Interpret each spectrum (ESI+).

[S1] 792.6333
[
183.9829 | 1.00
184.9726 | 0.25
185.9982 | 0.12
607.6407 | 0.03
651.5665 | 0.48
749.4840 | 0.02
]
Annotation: Best ion formula, uncertain: C44H89NO8P+. The selected precursor is its M+2 isotope peak. Retention time: 3593 s.

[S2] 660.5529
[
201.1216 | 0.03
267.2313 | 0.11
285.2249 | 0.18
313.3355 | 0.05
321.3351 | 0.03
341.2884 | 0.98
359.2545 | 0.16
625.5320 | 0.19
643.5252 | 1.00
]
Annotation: Best ion formula, uncertain: C41H74NO5+. Retention time: 3594 s.

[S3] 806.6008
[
183.9931 | 0.22
385.2420 | 0.15
386.3384 | 0.27
387.2307 | 0.23 = C27H31O2+
389.3963 | 0.29
390.3621 | 0.16
392.3330 | 0.18
415.3703 | 0.07
418.3052 | 0.86 = C22H45NO4P+
420.2846 | 0.70 = C21H43NO5P+
421.3172 | 1.00 = C25H43NO4+•
422.3342 | 0.59
763.7646 | 0.14
788.6321 | 0.53
]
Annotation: Best ion formula, uncertain: C47H85NO7P+. This scan alone may not settle the call. Retention time: 3596 s.

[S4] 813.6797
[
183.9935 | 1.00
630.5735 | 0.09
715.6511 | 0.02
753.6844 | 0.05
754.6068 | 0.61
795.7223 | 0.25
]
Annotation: Best ion formula, uncertain: C47H94N2O6P+. This scan alone may not settle the call. Retention time: 3597 s.

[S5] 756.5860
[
367.3717 | 0.24
390.3103 | 1.00 = C21H45NO3P+
392.3081 | 0.03
393.3272 | 0.03
418.3142 | 0.03
615.6147 | 0.03
697.4900 | 0.02
738.6508 | 0.12
]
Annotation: Best ion formula, uncertain: C43H83NO7P+. This scan alone may not settle the call. Retention time: 3598 s.

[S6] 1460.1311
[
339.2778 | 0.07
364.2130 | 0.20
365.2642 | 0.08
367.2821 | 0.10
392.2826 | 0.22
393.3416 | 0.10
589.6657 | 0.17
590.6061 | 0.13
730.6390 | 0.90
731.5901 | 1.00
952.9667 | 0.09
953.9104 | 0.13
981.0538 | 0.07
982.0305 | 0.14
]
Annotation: Best ion formula, uncertain: C82H161N2O14P2+. This ion alone may not settle the call. Some main peaks are unassigned, so the spectrum may be mixed. Retention time: 3599 s.

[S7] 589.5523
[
93.0697 | 0.45 = C7H9+
95.0853 | 1.00 = C7H11+
97.0646 | 0.50 = C6H9O+
97.1009 | 0.50 = C7H13+
107.0853 | 0.35 = C8H11+
109.1009 | 0.61 = C8H13+
121.1009 | 0.65 = C9H13+
135.1164 | 0.52 = C10H15+
279.2673 | 0.76 = C19H35O+
306.2781 | 0.76
307.2987 | 0.79 = C21H39O+
310.3095 | 0.93
323.3048 | 0.31
327.3354 | 0.29
]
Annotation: Best ion formula, uncertain: C39H73O3+. Retention time: 3599 s.

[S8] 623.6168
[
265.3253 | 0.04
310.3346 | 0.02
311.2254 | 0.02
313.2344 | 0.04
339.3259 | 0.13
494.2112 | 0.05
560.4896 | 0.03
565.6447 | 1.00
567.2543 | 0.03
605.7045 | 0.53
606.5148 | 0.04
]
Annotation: Reads as inorganic or metal-containing ion. This scan alone may not settle the call. Retention time: 3605 s.

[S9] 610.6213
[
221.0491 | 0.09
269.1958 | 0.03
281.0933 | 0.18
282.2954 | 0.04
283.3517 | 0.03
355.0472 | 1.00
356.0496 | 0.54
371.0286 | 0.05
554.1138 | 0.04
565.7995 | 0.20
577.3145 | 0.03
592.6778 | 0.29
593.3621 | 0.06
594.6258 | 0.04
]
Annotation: Reads as siloxane background ion. This scan alone may not settle the call. Retention time: 3605 s.

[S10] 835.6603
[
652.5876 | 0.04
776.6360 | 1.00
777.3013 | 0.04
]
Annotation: Best ion formula, uncertain: C47H93N2NaO6P+. This scan alone may not settle the call. Retention time: 3606 s.

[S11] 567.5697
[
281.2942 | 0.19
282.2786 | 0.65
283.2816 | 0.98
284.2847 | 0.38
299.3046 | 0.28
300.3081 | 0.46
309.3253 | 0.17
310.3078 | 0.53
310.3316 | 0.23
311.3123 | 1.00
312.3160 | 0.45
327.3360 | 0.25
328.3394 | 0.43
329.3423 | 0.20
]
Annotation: The ion is C36H73N2O2+. The selected precursor is its M+2 isotope peak. Retention time: 3607 s.

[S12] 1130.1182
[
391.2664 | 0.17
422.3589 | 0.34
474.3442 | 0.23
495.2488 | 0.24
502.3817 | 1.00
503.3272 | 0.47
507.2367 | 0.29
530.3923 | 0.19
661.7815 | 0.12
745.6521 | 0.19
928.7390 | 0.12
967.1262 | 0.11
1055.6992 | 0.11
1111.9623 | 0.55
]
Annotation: The ion is C72H145N4O4+. This ion alone may not settle the call. Retention time: 3610 s.

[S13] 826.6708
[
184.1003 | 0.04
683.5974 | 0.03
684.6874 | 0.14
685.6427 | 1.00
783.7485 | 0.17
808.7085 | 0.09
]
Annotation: Best ion formula, uncertain: C48H92NO9+. This ion alone may not settle the call. Retention time: 3612 s.

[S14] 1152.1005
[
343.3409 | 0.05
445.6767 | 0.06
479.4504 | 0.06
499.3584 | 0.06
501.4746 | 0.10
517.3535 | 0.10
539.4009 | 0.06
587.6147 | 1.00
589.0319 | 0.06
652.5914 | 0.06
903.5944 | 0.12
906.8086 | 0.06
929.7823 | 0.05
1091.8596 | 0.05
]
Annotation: Best ion formula, uncertain: C72H144N4NaO4+. This ion alone may not settle the call. Some main peaks are unassigned, so the spectrum may be mixed. Retention time: 3613 s.

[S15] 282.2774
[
95.0854 | 0.14 = C7H11+
97.1010 | 0.23 = C7H13+
100.0755 | 0.10 = C5H10NO+
109.1009 | 0.11 = C8H13+
111.0802 | 0.08 = C7H11O+
111.1166 | 0.12 = C8H15+
114.0911 | 0.14 = C6H12NO+
121.1009 | 0.12 = C9H13+
128.1066 | 0.10 = C7H14NO+
135.1165 | 0.16 = C10H15+
149.1321 | 0.12 = C11H17+
247.2413 | 0.21 = C18H31+ (loss of H2O + NH3)
265.2519 | 0.14 = C18H33O+ (loss of NH3)
282.2784 | 1.00 = precursor
]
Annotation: Tentatively the lipid FA 18:1 amide (C18H35NO, [M+H]+). Retention time: 3622 s.

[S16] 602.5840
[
264.2682 | 1.00 = C18H34N+
265.2715 | 0.11
602.5858 | 0.18 = precursor
]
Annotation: Tentatively the lipid Cer 40:2;O2 (C40H77NO3, [M+H-H2O]+). Retention time: 3624 s.

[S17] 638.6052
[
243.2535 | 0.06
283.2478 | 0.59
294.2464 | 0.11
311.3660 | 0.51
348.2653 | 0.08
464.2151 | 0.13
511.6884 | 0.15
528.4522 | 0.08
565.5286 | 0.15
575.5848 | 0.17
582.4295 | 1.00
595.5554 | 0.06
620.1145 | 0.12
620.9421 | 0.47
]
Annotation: Best ion formula, uncertain: C40H80NO4+. Retention time: 3627 s.

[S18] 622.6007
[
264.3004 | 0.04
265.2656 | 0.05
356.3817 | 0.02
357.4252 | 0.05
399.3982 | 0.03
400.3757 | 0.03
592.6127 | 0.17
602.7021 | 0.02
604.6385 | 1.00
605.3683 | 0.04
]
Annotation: Reads as inorganic or metal-containing ion. This scan alone may not settle the call. Retention time: 3629 s.

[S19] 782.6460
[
264.2346 | 0.04
590.6299 | 0.06
602.6196 | 1.00 = C41H80NO+
603.3921 | 0.03
604.6137 | 0.11
620.6216 | 0.50 = C45H80+•
]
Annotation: C46H88NO8+; most likely C46H87NO8 as [M+H]+. No structure assigned. Likely class: Sphingolipids. This scan alone may not settle the call. Retention time: 3633 s.

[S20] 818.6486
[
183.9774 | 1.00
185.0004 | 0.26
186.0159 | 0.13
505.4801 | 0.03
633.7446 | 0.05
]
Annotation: Best ion formula, uncertain: C46H91NO8P+. The selected precursor is its M+2 isotope peak. Retention time: 3633 s.

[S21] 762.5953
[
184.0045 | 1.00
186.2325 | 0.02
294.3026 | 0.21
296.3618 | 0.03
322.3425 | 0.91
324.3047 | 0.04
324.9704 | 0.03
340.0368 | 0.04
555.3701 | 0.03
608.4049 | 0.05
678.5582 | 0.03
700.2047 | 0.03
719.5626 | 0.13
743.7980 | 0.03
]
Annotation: Best ion formula, uncertain: C42H85NO8P+. This scan alone may not settle the call. Retention time: 3635 s.

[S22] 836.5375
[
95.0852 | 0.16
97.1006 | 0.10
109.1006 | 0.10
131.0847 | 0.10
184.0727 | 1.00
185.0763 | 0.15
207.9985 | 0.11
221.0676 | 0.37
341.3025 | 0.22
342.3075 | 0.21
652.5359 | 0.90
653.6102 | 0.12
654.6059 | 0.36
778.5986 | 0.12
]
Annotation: Probably PS 40:6, C46H78NO10P, as [M+H]+. Retention time: 3636 s.

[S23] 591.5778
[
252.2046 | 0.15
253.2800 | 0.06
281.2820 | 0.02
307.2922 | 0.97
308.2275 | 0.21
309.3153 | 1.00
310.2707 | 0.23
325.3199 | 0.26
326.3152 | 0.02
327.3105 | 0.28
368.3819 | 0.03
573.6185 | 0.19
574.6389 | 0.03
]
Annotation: Best ion formula, uncertain: C38H75N2O2+. This scan alone may not settle the call. Retention time: 3640 s.

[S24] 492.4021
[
139.0438 | 0.31
148.0181 | 0.31
149.0225 | 1.00 = C8H5O3+
211.2483 | 0.33
215.0533 | 0.30
228.2321 | 0.83 = C14H30NO+
255.7193 | 0.34
282.2783 | 0.40 = C18H36NO+
340.0648 | 0.33
398.3788 | 0.29 = C28H48N+ (loss of C2H6O4)
]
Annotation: Best ion formula, uncertain: C30H54NO4+. Retention time: 3640 s.

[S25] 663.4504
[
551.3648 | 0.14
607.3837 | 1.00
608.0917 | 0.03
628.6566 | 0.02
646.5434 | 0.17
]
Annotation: Best ion formula, uncertain: C42H64O4P+. Some main peaks are unassigned, so the spectrum may be mixed. Retention time: 3649 s.

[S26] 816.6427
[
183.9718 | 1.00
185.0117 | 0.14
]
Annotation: Best ion formula, uncertain: C46H91NO8P+. Some main peaks are unassigned, so the spectrum may be mixed. Retention time: 3651 s.

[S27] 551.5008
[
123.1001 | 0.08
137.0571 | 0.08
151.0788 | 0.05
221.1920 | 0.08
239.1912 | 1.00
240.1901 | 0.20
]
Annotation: The ion is C35H67O4+. This scan alone may not settle the call. Retention time: 3652 s.

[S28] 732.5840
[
184.0729 | 1.00 = C5H15NO4P+
185.0765 | 0.06
265.2515 | 0.03
308.2938 | 0.04 = C20H38NO+
339.2887 | 0.33 = C21H39O3+
340.2920 | 0.51
341.2946 | 0.32
367.3188 | 0.04 = C23H43O3+
368.3229 | 0.08
369.3265 | 0.05
392.2921 | 0.05
393.2947 | 0.09
394.2975 | 0.05
591.5701 | 0.61 = C39H75O3+
]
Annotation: Best ion formula, uncertain: C41H83NO7P+. Likely class: Glycerophospholipids. Retention time: 3652 s.

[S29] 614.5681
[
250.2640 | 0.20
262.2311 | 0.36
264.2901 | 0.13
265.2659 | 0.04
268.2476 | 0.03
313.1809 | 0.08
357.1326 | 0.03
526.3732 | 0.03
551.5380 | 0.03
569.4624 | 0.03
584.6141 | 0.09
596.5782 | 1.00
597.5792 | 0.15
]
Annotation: Best ion formula, uncertain: C37H76NO5+. This scan alone may not settle the call. Retention time: 3653 s.

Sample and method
Species: Mus musculus
MS platform: LTQ Orbitrap Velos
Time: 6 days
Strain: C57BL/6J
Method: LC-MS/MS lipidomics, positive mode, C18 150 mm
Material: brain cortex
Extract: MPLEx chloroform/methanol, lipid phase
Treatment: wild-type West Nile virus
Study: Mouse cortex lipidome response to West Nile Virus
